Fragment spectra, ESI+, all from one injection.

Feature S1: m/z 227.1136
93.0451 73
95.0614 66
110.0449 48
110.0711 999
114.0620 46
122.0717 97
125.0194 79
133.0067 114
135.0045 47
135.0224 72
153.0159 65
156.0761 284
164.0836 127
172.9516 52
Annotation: [M+H]+ of C9H14N4O3, probably Carnosine, NCCC(=O)NC(Cc1cnc[nH]1)C(=O)O. This scan alone may not settle the call. It comes off at 0.3 min.
Possible structures for C9H14N4O3 [M+H]+ (probability): Carnosine, NCCC(=O)NC(Cc1cnc[nH]1)C(=O)O, p=0.82; something else, p=0.18

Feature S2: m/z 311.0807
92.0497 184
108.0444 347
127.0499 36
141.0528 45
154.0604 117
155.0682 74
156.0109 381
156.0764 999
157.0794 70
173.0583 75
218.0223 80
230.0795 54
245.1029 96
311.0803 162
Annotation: [M+H]+ of C12H14N4O4S, probably Sulfadimethoxine, COc1cc(NS(=O)(=O)c2ccc(N)cc2)nc(OC)n1. Class: Benzene and substituted derivatives. It comes off at 4.4 min.
Possible structures for C12H14N4O4S [M+H]+ (probability): Sulfadimethoxine, COc1cc(NS(=O)(=O)c2ccc(N)cc2)nc(OC)n1, p=0.79; sulphamoprine, COc1cc(OC)nc(NS(=O)(=O)c2ccc(N)cc2)n1, p=0.09; Sulfadoxine, COc1ncnc(NS(=O)(=O)c2ccc(N)cc2)c1OC, p=0.05; something else, p=0.07

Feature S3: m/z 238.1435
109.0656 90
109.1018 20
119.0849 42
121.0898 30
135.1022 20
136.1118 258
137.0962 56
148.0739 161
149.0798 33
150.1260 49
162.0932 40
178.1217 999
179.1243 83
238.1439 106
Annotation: Losses from the precursor: C2H4O2 to 178.1217. C13H20NO3+; most likely C13H19NO3 as [M+H]+. No structure assigned. It comes off at 5.4 min.

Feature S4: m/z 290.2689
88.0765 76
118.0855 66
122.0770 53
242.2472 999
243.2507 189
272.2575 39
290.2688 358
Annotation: Peaks explained: 242.2472 C15H32NO+, 88.0765 C4H10NO+. C16H36NO3+; most likely C16H35NO3 as [M+H]+. No structure assigned. It comes off at 5.8 min.
Possible structures for C16H35NO3 [M+H]+ (probability): N,N-bis(2-hydroxyethyl)dodecan-1-amine oxide, CCCCCCCCCCCC[N+]([O-])(CCO)CCO, p=0.46; something else, p=0.54

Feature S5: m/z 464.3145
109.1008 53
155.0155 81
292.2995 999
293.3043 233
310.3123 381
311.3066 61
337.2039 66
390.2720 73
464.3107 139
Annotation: A weak lead: LPE O-18:2, C23H46NO6P, [M+H]+. This scan alone may not settle the call. It comes off at 7.3 min.

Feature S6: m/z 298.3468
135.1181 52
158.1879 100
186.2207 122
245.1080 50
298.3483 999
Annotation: Ion formula C20H44N+; adduct and structure open. It comes off at 7.4 min.

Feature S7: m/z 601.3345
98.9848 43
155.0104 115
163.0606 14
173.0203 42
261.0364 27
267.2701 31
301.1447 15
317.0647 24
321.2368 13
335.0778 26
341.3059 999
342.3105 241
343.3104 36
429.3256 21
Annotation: Main product ions: 341.3059 C21H41O3+, 155.0104 C3H8O5P+, 98.9848 H4O4P+. Likely the lipid LPI 18:0 (C27H53O12P, [M+H]+). It comes off at 7.4 min.

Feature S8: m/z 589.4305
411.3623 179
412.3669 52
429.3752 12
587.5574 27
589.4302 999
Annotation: Tentative composition C30H62NaO9+. This ion alone may not settle the call. It comes off at 8.5 min.

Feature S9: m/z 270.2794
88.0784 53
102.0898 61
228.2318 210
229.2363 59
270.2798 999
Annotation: Losses from the precursor: C3H6 to 228.2318. C17H36NO+; most likely C17H35NO as [M+H]+. No structure assigned. It comes off at 8.6 min.
Possible structures for C17H35NO [M+H]+ (probability): N-dodecylpentanamide, CCCCCCCCCCCCNC(=O)CCCC, p=0.12; N-propyltetradecanamide, CCCCCCCCCCCCCC(=O)NCCC, p=0.05; N-(propan-2-yl)tetradecanamide, CCCCCCCCCCCCCC(=O)NC(C)C, p=0.04; something else, p=0.79

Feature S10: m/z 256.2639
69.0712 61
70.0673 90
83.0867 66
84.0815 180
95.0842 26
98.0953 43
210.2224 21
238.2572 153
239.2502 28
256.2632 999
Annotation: Losses from the precursor: C2H6O to 210.2224. Ion formula C16H34NO+; adduct and structure open. This scan alone may not settle the call. It comes off at 9.2 min.

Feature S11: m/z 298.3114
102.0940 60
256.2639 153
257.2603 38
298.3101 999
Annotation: Losses from the precursor: C3H6 to 256.2639. C19H40NO+; most likely C19H39NO as [M+H]+. No structure assigned. This scan alone may not settle the call. It comes off at 9.3 min.
Possible structures for C19H39NO [M+H]+ (probability): Hexadecanoic acid propylamide, CCCCCCCCCCCCCCCC(=O)NCCC, p=0.30; Palmitoylisopropylamide, CCCCCCCCCCCCCCCC(=O)NC(C)C, p=0.07; something else, p=0.63

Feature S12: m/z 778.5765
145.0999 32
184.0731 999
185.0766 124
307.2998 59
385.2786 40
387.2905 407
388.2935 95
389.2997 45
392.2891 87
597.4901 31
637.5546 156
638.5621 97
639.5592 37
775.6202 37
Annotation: Losses from the precursor: C2H8NO4P to 637.5546. Tentative composition C45H81NO7P+. It comes off at 9.3 min.

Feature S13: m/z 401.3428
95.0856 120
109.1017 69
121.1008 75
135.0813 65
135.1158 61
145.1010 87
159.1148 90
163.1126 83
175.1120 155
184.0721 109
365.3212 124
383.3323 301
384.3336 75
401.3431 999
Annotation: Losses from the precursor: H2O to 383.3323, 2 H2O to 365.3212. By mass alone: 145.1010 C11H13+, 135.0813 C9H11O+, 121.1008 C9H13+, 109.1017 C8H13+, 95.0856 C7H11+. Ranked ion formulas (unconfirmed): C27H45O2+ (63% of fragment height). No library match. It comes off at 9.5 min.

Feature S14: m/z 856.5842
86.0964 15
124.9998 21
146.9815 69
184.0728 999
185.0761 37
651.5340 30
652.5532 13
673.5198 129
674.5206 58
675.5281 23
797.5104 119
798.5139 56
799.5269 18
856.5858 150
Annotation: Losses from the precursor: C3H9N to 797.5104. Tentative composition C48H84NNaO8P+. This ion alone may not settle the call. It comes off at 9.7 min.

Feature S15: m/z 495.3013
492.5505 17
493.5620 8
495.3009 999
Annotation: Tentative composition C33H39N2O2+. This scan alone may not settle the call. It comes off at 9.8 min.

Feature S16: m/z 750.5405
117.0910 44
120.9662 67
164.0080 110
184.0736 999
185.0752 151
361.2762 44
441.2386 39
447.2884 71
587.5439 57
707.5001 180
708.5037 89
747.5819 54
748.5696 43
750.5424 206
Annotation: Tentative composition C43H77NO7P+. Class: Glycerophospholipids. It comes off at 9.9 min.

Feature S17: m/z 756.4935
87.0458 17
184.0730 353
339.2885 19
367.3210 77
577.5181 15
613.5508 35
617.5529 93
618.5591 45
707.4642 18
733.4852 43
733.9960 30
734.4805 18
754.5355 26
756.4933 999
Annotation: Likely the lipid PC 36:8 (C44H72NO8P, [M+H-H2O]+). This scan alone may not settle the call. It comes off at 10.3 min.

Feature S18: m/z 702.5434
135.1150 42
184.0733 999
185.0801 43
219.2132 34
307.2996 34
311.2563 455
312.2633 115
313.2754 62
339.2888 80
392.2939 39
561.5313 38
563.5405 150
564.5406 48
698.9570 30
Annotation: Fragments: 311.2563 C19H35O3+, 184.0733 C5H15NO4P+. Tentative composition C39H77NO7P+. Class: Glycerophospholipids. It comes off at 10.4 min.

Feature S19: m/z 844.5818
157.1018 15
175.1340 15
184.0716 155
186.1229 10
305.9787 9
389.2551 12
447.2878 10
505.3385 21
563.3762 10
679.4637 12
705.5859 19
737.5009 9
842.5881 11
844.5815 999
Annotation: Tentative composition C49H83NO8P+. This scan alone may not settle the call. It comes off at 10.5 min.

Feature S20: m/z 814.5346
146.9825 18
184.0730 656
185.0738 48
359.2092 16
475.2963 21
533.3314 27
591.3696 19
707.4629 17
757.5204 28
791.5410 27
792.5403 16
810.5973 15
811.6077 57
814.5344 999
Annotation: Tentative composition C47H77NO8P+. This scan alone may not settle the call. It comes off at 10.6 min.

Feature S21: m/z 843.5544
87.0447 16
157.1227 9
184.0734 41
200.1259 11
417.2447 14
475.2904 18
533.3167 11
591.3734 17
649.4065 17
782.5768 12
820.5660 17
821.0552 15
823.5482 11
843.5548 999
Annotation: Losses from the precursor: HF to 823.5482. By mass alone: 157.1227 C9H17O2+, 87.0447 C4H7O2+. Formula: undetermined. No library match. It comes off at 10.8 min.

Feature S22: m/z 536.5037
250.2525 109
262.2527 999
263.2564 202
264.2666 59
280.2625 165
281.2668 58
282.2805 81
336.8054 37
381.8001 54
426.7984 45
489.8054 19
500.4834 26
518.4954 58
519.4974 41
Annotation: A weak lead: Cer 34:2;O2, C34H65NO3, [M+H]+. It comes off at 10.9 min.

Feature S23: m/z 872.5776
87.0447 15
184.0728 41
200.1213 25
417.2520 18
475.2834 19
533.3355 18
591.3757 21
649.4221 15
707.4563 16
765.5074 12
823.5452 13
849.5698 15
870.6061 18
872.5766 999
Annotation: Tentative composition C50H83NO9P+. This scan alone may not settle the call. It comes off at 10.9 min.

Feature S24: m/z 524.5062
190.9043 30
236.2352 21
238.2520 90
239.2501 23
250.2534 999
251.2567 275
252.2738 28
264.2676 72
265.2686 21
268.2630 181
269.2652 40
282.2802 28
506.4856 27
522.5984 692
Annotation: A weak lead: Cer 33:1;O2, C33H65NO3, [M+H]+. This scan alone may not settle the call. It comes off at 11.1 min.

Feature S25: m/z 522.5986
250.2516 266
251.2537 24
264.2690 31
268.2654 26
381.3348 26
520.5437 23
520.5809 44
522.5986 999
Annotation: Ion formula C36H76N+; adduct and structure open. It comes off at 11.1 min.

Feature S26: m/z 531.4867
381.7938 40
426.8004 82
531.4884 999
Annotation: Ion formula C32H64N2NaO2+; adduct and structure open. This ion alone may not settle the call. It comes off at 11.2 min.

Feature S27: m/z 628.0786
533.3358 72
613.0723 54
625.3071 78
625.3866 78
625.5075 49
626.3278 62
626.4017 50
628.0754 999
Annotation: Likely inorganic or metal-containing ion. This scan alone may not settle the call. It comes off at 11.3 min.

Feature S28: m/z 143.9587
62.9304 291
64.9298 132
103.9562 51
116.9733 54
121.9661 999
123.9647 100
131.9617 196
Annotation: Likely inorganic or metal-containing ion. It comes off at 11.3 min.

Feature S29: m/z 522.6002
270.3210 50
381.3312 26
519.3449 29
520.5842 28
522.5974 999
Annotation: Tentative composition C36H76N+. This scan alone may not settle the call. It comes off at 11.5 min.

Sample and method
Source given for the study: food metagenome
Acquired on: maXis
Study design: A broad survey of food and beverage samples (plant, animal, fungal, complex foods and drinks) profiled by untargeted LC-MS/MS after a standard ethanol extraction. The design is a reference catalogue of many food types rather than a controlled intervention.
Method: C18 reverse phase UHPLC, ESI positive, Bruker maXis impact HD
Material: Beef_steaks_and_meat_raw
Setting: solid material, frozen
Extract: ethanol-water (19:1)
Study: GFOP - Food - Beverage - Data set 1
